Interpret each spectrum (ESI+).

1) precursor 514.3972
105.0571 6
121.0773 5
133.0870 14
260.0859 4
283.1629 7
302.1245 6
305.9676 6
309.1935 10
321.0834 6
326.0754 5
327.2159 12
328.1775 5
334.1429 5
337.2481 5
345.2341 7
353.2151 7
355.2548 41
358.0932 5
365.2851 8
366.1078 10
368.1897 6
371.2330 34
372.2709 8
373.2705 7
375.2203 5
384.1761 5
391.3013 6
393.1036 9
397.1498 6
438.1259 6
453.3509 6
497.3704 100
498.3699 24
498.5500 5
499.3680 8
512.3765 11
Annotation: Precursor loses NH3 to 497.3704. Formula: undetermined. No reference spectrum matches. Eluted at 21.7 min.

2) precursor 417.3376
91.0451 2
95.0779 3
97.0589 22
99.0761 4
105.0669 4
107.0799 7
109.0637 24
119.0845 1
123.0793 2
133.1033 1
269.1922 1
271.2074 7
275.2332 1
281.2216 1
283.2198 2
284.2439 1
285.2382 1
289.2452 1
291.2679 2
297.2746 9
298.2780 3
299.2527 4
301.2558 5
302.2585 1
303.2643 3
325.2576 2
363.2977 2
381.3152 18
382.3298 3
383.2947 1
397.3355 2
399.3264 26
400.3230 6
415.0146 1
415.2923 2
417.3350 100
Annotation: Precursor loses H2O to 399.3264, 2 H2O to 381.3152. Best ion formula, uncertain: C27H45O3+. A better scan would help confirm this. (p = 0.89). Eluted at 21.8 min.
Structure candidates for C27H44O3 [M+H]+, most likely first: 20% Secalciferol, C=C1CCC(O)CC1=CC=C1CCCC2(C)C1CCC2C(C)CCC(O)C(C)(C)O; 13% Tacalcitol, C=C1C(=CC=C2CCCC3(C)C2CCC3C(C)CCC(O)C(C)C)CC(O)CC1O; 7% CC(CCCC(C)(C)O)C1CCC2C3=CC=C4CC(O)CC(O)C4(C)C3CCC21C; 60% other

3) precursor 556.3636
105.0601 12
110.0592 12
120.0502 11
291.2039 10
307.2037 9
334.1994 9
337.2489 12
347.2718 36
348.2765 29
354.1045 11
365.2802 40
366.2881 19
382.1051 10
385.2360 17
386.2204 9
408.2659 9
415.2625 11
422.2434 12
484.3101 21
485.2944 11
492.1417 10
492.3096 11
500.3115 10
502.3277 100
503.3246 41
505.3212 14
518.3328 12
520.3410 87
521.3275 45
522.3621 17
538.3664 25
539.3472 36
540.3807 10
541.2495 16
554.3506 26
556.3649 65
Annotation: Precursor loses H2O + NH3 to 521.3275, 2 H2O to 520.3410, 3 H2O to 502.3277. Formula candidates: C33H50NO6+, score 0.18. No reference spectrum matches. Eluted at 21.9 min.

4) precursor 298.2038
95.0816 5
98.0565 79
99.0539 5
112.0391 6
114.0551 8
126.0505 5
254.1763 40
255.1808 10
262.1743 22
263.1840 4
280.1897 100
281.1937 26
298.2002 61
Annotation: [M+H]+ of C16H27NO4; best candidate, uncertain: penicillenol A2, CCCCCCC(C)C(O)=C1C(=O)C(C(C)O)N(C)C1=O. (p = 0.53). Eluted at 21.9 min.
Structure candidates for C16H27NO4 [M+H]+, most likely first: 53% penicillenol A2, CCCCCCC(C)C(O)=C1C(=O)C(C(C)O)N(C)C1=O; 47% other

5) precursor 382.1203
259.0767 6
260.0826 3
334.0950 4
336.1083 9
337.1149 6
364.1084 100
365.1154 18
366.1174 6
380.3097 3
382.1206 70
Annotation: Precursor loses H2O to 364.1084. Likely formula C23H15N3O3 ([M+H]+, ion C23H16N3O3+). (p = 0.87). Eluted at 22.0 min.

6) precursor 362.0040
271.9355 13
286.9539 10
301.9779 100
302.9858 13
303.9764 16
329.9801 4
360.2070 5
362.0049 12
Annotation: Likely inorganic or metal-containing ion. (p = 0.80). Eluted at 22.0 min.

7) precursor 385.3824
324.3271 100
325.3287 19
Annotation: Likely formula C23H48N2O2 ([M+H]+, ion C23H49N2O2+). (p = 0.72). Eluted at 22.1 min.
Structure candidates for C23H48N2O2 [M+H]+, most likely first: 49% N,N-dimethyl-3-(octadecanoylamino)propan-1-amine oxide, CCCCCCCCCCCCCCCCCC(=O)NCCC[N+](C)(C)[O-]; 51% other

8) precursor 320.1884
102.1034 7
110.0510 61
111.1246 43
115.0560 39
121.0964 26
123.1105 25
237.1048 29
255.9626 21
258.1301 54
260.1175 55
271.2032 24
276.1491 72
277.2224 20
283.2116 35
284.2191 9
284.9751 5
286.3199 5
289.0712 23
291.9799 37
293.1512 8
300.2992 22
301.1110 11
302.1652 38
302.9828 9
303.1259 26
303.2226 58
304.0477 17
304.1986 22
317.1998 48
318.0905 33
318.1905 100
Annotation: Fragments with one fitting formula: 121.0964 C4H13N2O2+, 102.1034 C4H12N3+. Formula: undetermined. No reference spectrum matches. Eluted at 22.1 min.

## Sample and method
Organisms in the study include: Salinispora, Pseudomonas stutzeri, Pseudomonas plecoglossicida, Bacillus velezensis
Mass spectrometer: micrOTOF-Q II
Study design: Marine bacterial isolates were grown in A1 liquid medium and extracted with ethyl acetate for molecular networking. The runs cover different isolates plus a medium control.
Preparation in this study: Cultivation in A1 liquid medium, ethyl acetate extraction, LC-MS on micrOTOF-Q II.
Material: culture extract
Medium: A1 liquid medium
Extract: ethyl acetate
Data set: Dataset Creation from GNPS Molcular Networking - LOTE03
Tags: Marine, Bacteria
